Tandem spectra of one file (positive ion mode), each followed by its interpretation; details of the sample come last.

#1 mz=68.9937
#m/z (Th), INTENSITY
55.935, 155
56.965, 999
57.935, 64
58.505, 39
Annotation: Reads as inorganic or metal-containing ion. Eluted at 469 s.

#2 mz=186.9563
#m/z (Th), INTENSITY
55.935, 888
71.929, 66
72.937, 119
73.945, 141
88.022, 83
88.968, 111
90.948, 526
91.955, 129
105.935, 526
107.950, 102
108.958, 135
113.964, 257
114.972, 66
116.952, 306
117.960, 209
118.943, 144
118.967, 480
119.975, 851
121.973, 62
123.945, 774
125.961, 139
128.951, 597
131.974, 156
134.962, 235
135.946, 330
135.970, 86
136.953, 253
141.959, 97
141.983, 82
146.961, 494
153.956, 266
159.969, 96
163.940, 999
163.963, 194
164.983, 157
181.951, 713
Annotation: Reads as inorganic or metal-containing ion. Eluted at 476 s.

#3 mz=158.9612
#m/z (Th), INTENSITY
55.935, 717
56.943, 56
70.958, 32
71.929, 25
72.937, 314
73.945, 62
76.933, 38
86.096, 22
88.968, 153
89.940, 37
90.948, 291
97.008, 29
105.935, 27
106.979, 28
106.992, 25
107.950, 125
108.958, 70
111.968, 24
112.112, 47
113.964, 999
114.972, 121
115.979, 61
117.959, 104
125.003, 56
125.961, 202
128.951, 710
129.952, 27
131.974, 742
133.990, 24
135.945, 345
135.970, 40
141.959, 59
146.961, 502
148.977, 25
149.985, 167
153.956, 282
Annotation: Reads as inorganic or metal-containing ion. Eluted at 473 s.

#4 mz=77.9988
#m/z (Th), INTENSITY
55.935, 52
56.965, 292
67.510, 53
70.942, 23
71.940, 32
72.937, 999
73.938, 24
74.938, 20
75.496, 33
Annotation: Reads as inorganic or metal-containing ion. A better scan would help confirm this. Eluted at 471 s.

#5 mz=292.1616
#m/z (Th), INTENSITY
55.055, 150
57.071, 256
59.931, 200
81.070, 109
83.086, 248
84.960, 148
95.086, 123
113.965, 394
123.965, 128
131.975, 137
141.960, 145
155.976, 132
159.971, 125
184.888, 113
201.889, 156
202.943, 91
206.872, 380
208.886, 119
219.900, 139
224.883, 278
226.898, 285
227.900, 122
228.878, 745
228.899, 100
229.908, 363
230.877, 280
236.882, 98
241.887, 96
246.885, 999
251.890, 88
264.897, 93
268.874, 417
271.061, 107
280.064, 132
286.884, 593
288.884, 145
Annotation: Reads as inorganic or metal-containing ion. A better scan would help confirm this. Eluted at 470 s.

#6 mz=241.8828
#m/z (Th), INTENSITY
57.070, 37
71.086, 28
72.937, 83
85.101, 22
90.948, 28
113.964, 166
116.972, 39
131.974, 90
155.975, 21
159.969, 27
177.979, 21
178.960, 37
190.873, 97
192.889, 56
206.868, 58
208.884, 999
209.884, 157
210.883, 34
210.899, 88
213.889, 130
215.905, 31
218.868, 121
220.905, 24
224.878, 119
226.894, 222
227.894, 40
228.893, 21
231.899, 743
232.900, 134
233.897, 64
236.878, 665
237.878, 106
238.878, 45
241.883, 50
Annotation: Reads as inorganic or metal-containing ion. Eluted at 470 s.

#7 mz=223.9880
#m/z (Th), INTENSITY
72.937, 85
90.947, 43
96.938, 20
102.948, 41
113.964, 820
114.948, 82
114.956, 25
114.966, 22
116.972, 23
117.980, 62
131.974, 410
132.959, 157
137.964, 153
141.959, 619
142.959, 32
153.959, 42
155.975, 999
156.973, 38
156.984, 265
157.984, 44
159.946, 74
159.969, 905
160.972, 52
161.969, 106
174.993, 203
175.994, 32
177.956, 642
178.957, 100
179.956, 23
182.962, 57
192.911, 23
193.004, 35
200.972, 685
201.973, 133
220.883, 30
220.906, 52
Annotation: Reads as inorganic or metal-containing ion. Eluted at 476 s.

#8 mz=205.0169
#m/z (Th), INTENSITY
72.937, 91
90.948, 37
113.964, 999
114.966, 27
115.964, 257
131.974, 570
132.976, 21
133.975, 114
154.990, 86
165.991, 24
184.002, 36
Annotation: Reads as inorganic or metal-containing ion. Eluted at 470 s.

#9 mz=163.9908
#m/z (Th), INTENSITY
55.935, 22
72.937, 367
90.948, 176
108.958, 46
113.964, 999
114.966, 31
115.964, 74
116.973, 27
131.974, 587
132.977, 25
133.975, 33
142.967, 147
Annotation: Reads as inorganic or metal-containing ion. Eluted at 472 s.

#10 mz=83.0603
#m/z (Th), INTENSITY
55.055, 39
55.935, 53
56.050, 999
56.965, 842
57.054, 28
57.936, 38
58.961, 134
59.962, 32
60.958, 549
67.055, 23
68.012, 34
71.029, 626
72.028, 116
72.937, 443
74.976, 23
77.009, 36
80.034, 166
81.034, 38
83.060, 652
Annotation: Composition C4H7N2+; not identified further. A better scan would help confirm this. Much of the strong signal is not assigned to this ion. Eluted at 474 s.

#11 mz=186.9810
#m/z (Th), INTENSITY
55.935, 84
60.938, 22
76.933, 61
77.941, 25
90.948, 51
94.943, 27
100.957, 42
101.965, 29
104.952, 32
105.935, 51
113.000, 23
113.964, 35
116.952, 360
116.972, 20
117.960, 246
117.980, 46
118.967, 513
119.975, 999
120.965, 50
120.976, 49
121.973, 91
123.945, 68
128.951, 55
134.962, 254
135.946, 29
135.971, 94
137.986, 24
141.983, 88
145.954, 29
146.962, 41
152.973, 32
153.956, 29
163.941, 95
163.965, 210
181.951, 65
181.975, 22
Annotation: Reads as inorganic or metal-containing ion. Eluted at 469 s.

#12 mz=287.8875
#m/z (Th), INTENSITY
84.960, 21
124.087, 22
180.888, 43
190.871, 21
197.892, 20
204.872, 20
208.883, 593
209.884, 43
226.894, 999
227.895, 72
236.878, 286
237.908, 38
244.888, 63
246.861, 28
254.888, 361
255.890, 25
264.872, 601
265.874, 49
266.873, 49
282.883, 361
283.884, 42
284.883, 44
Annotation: Reads as inorganic or metal-containing ion. Eluted at 471 s.

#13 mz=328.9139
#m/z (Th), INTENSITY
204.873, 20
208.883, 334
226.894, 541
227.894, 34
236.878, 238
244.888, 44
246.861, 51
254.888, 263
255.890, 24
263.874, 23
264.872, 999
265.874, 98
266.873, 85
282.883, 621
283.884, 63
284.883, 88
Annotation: Reads as inorganic or metal-containing ion. Eluted at 472 s.

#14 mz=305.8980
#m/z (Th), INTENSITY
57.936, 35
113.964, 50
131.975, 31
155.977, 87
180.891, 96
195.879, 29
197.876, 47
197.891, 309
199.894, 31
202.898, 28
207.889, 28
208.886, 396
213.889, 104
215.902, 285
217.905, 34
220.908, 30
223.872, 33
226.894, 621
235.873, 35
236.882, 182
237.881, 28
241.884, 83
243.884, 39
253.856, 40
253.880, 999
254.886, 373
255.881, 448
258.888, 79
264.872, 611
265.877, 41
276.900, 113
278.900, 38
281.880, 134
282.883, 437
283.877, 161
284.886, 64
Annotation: Reads as inorganic or metal-containing ion. Eluted at 475 s.

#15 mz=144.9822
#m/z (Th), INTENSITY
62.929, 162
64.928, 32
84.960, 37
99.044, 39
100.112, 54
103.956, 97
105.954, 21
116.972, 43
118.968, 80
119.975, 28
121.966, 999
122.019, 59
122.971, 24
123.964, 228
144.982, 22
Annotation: Reads as inorganic or metal-containing ion. Eluted at 472 s.

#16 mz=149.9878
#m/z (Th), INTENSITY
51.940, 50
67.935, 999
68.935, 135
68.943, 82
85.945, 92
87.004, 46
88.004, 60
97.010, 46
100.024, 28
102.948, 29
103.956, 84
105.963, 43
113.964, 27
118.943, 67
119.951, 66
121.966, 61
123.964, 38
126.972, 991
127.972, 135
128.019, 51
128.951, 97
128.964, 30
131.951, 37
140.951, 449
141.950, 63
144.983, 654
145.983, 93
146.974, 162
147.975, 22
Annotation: Reads as inorganic or metal-containing ion. Eluted at 470 s.

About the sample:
Organism: Mus musculus
MS platform: Q-Exactive
Preparation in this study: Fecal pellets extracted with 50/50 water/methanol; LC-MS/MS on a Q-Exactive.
Sample: extract: 50/50 water/methanol; material: feces; setting: On counter; latitude and longitude as deposited: 32.84 N, 117.26 W; treatment: room air control; dose: 6 weeks; time: collection 1; genotype: LDLR knockout; medium: high-fat diet; cage: 8
Project: Mouse Fecal Metabolites
Tags: Mouse, Fecal, Feces
